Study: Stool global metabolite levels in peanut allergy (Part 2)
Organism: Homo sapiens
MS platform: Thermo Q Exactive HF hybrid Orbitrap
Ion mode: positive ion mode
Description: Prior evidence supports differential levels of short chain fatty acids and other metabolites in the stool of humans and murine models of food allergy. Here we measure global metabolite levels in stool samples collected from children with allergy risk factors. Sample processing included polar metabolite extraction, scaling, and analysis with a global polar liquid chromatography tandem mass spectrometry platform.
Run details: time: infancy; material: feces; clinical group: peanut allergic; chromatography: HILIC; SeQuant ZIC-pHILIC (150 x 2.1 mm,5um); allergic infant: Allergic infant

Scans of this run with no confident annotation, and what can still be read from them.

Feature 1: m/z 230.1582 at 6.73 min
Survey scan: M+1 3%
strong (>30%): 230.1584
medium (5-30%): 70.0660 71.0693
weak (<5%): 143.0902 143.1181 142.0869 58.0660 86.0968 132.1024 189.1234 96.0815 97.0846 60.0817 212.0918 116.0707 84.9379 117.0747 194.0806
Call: Composition C11H21N2O3+; not identified further. What was isolated is the M+1 isotope of that ion. (p = 0.97)

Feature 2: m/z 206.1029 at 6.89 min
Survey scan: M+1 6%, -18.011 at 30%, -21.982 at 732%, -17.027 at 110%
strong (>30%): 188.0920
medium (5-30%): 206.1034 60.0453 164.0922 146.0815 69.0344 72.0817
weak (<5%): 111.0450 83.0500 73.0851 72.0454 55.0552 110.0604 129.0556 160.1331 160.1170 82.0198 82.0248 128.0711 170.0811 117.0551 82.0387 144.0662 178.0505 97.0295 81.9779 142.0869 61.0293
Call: Losses from the precursor: H2O to 188.0920, C6H10O4 to 60.0453. Ion formula probably C8H16NO5+. (p = 0.89).
Ranked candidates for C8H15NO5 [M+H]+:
- 1-Deoxy-N-acetylglucosamine, CC(=O)NC1COC(CO)C(O)C1O, p=0.12
- other, p=0.88

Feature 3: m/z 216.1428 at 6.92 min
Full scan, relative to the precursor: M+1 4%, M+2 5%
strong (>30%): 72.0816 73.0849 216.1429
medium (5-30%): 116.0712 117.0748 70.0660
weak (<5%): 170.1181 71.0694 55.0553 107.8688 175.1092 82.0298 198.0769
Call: C10H19N2O3+; most likely C10H18N2O3 as [M+H]+. No structure assigned. Class: Carboxylic acids and derivatives. What was isolated is the M+1 isotope of that ion. (p = 0.91)

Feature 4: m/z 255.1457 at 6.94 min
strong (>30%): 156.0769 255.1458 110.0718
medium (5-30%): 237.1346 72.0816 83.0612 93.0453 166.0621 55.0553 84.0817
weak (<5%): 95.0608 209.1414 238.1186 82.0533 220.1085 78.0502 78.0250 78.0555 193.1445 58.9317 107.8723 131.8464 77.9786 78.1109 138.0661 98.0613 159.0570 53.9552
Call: Fragments: 237.1346 C11H17N4O2+, 156.0769 C6H10N3O2+, 110.0718 C5H8N3+. [M+H]+ of C11H18N4O3; probably valylhistidine, CC(C)C(N)C(=O)NC(Cc1cnc[nH]1)C(=O)O or a near isomer. Class: Carboxylic acids and derivatives. (p = 0.73) The spectrum may be mixed.
Ranked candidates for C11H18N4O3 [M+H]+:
- valylhistidine, CC(C)C(N)C(=O)NC(Cc1cnc[nH]1)C(=O)O, p=0.73
- other, p=0.27

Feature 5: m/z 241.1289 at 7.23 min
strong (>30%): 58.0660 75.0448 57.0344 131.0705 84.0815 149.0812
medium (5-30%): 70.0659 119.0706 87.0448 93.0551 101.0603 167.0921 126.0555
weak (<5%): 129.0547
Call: By mass alone: 84.0815 C5H10N+, 75.0448 C3H7O2+, 58.0660 C3H8N+. Commonly read as 84.0815 (lysine or pipecolate immonium), though other structures fit. Ranked ion formulas (unconfirmed): C10H17N4O3+ 0.18. The spectrum may be mixed.

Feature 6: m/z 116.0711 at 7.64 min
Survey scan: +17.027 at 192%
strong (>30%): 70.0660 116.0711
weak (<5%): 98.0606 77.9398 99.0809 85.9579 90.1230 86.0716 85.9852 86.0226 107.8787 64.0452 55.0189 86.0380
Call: Losses from the precursor: CH2O2 to 70.0660. Likely Proline, O=C(O)C1CCCN1 (C5H9NO2, [M+H]+). Class: Carboxylic acids and derivatives. (p = 0.88).
Ranked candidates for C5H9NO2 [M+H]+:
- Proline, O=C(O)C1CCCN1, p=0.88
- other, p=0.12

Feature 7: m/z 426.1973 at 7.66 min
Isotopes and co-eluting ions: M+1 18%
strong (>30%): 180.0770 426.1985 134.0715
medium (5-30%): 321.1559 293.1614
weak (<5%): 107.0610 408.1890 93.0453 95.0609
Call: By mass alone: 134.0715 C7H8N3+. Ranked ion formulas (unconfirmed): C18H28N5O7+ 0.14.

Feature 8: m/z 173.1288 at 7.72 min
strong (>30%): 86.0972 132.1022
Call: Composition C8H17N2O2+; not identified further. Class: Carboxylic acids and derivatives. (p = 0.99)

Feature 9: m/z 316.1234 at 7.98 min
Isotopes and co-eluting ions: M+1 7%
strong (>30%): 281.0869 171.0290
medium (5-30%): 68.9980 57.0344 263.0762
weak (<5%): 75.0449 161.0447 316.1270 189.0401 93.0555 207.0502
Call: Losses from the precursor: H2O + NH3 to 281.0869. By mass alone: 57.0344 C3H5O+.

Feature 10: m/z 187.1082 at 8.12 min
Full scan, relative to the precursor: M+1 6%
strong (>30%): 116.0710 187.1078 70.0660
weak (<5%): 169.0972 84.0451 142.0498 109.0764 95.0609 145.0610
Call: [M+H]+ of C8H14N2O3; probably Alanyl-proline, CC(N)C(=O)N1CCCC1C(=O)O or a near isomer. Class: Carboxylic acids and derivatives. (p = 0.74).
Ranked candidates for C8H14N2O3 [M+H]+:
- Alanyl-proline, CC(N)C(=O)N1CCCC1C(=O)O, p=0.74
- other, p=0.26

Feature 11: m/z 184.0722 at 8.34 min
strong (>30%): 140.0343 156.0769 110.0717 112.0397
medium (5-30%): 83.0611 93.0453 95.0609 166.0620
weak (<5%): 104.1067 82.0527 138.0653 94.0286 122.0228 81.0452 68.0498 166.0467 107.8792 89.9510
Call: Losses from the precursor: CO to 156.0769, C2H2O3 to 110.0717. C7H10N3O3+; most likely C7H9N3O3 as [M+H]+. No structure assigned. (p = 0.87) The spectrum may be mixed.
Ranked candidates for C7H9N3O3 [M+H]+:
- 2-formamido-3-(1H-imidazol-5-yl)propanoic acid, O=CNC(Cc1cnc[nH]1)C(=O)O, p=0.36
- other, p=0.64

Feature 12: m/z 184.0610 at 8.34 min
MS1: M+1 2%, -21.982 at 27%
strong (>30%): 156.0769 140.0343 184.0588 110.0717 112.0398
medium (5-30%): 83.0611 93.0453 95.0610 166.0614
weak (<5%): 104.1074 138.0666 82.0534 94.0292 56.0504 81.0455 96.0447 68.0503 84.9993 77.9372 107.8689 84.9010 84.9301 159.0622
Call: By mass alone: 140.0343 C6H6NO3+, 112.0398 C5H6NO2+, 93.0453 C5H5N2+.

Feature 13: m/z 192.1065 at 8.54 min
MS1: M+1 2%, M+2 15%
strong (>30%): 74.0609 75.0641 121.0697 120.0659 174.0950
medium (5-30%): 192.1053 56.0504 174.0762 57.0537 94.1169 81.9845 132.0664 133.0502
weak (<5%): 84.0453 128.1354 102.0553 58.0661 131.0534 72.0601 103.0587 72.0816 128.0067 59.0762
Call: Losses from the precursor: H2O to 174.0950. C7H15N2O4+; most likely C7H14N2O4 as [M+H]+. No structure assigned. Class: Carboxylic acids and derivatives. What was isolated is the M+1 isotope of that ion. (p = 0.93)

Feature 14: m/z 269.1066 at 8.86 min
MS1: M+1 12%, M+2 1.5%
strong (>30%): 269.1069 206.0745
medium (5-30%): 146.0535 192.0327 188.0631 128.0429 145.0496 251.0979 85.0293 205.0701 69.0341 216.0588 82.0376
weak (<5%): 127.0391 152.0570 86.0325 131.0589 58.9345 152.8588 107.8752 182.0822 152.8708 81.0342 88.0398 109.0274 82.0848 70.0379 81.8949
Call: Ion formula probably C11H15N4O4+. What was isolated is the M+2 isotope of that ion.

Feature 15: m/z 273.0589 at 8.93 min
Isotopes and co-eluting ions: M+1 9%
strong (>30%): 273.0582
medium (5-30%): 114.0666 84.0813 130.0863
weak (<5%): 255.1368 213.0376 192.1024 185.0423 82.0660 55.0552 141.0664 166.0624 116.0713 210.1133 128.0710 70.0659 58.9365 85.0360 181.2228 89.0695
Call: Losses from the precursor: C2H4O2 to 213.0376. By mass alone: 82.0660 C5H8N+.
